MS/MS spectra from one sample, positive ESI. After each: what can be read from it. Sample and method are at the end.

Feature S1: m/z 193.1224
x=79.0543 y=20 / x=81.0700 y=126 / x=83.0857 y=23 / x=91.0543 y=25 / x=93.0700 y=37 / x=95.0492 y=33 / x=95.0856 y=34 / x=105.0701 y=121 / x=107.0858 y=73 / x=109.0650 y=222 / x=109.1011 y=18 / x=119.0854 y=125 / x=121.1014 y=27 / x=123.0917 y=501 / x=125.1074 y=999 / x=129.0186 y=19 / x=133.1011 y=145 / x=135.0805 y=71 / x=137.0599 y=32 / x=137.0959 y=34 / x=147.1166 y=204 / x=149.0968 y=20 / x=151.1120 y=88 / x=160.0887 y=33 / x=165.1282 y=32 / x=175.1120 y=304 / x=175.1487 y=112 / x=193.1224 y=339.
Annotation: Composition C12H17O2+; not identified further. Possibly formed in the source. tR 1.5 min.

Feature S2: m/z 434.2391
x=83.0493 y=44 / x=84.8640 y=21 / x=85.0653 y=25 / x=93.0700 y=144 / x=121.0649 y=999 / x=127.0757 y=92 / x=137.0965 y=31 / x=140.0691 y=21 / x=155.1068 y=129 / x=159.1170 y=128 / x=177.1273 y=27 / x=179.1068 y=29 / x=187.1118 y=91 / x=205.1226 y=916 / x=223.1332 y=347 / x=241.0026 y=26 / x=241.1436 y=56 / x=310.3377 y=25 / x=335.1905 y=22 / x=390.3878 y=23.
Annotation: Candidate ion formulas, none certain: C20H36NO9+ (85% of fragment height). Top candidate: [M+NH4]+ of C20H32O9. Assuming C20H36NO9+: fragments: 241.1436 C13H21O4+, 223.1332 C13H19O3+, 205.1226 C13H17O2+, 187.1118 C13H15O+, 159.1170 C12H15+, 155.1068 C9H15O2+, 127.0757 C7H11O2+, 121.0649 C8H9O+, 93.0700 C7H9+, 83.0493 C5H7O+. tR 1.5 min.

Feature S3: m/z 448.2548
x=83.0494 y=47 [C5H7O+] / x=85.0649 y=20 / x=91.0543 y=24 / x=93.0700 y=177 [C7H9+] / x=95.0857 y=30 / x=107.0856 y=17 / x=109.1013 y=22 / x=111.0804 y=15 / x=113.0598 y=15 / x=121.0649 y=999 [C8H9O+] / x=127.0756 y=72 [C7H11O2+] / x=137.0964 y=39 / x=139.0755 y=34 / x=145.1012 y=26 / x=147.0804 y=16 / x=149.0963 y=35 / x=153.0916 y=19 / x=155.1068 y=138 [C9H15O2+] / x=159.1171 y=118 [C12H15+] / x=163.1117 y=22 / x=175.1117 y=21 / x=177.1277 y=40 [C12H17O+] / x=179.1068 y=29 / x=187.1119 y=69 [C13H15O+] / x=193.1224 y=16 / x=205.1226 y=933 [C13H17O2+] / x=223.1332 y=502 [C13H19O3+] / x=241.1437 y=71 [C13H21O4+].
Annotation: Best ion formula, uncertain: C21H38NO9+. tR 1.5 min.

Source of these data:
Sample origin: Cucumis melo
Acquired on: Q Exactive
Treatment: Bacillus FZB42
Material: leaf 4
Title: bacterized plants
